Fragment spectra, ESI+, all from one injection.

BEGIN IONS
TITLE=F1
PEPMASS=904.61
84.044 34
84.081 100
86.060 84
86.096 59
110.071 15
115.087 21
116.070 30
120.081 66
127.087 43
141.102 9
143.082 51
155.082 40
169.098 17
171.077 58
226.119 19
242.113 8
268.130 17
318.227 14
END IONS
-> Fragments with one fitting formula: 171.077 C7H11N2O3+, 155.082 C7H11N2O2+, 143.082 C6H11N2O2+, 141.102 C7H13N2O+, 127.087 C6H11N2O+, 120.081 C8H10N+, 116.070 C5H10NO2+, 115.087 C5H11N2O+, 110.071 C5H8N3+, 86.096 C5H12N+, 86.060 C4H8NO+, 84.081 C5H10N+, 84.044 C4H6NO+. Observed at 403 s.

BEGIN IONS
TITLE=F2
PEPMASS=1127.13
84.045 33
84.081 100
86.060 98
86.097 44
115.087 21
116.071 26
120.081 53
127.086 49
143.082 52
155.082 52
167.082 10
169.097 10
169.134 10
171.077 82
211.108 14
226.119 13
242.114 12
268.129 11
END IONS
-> Fragments with one fitting formula: 171.077 C7H11N2O3+, 169.134 C9H17N2O+, 169.097 C8H13N2O2+, 167.082 C8H11N2O2+, 155.082 C7H11N2O2+, 143.082 C6H11N2O2+, 127.086 C6H11N2O+, 120.081 C8H10N+, 116.071 C5H10NO2+, 115.087 C5H11N2O+, 86.097 C5H12N+, 86.060 C4H8NO+, 84.081 C5H10N+, 84.045 C4H6NO+. Observed at 405 s.

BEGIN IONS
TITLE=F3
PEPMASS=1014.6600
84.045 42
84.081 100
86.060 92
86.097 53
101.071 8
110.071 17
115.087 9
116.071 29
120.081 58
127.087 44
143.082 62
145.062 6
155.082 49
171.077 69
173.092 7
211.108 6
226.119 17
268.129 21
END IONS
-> Fragments with one fitting formula: 173.092 C7H13N2O3+, 171.077 C7H11N2O3+, 155.082 C7H11N2O2+, 143.082 C6H11N2O2+, 127.087 C6H11N2O+, 120.081 C8H10N+, 116.071 C5H10NO2+, 115.087 C5H11N2O+, 110.071 C5H8N3+, 101.071 C4H9N2O+, 86.097 C5H12N+, 86.060 C4H8NO+, 84.081 C5H10N+, 84.045 C4H6NO+. Observed at 405 s.

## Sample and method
Source given for the study: environmental samples
MS platform: Q Exactive
Preparation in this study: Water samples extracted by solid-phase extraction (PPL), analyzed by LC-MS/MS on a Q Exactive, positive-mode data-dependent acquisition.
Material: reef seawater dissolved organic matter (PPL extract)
Extract: solid-phase extraction (PPL)
Setting: coral reef, Moorea
Data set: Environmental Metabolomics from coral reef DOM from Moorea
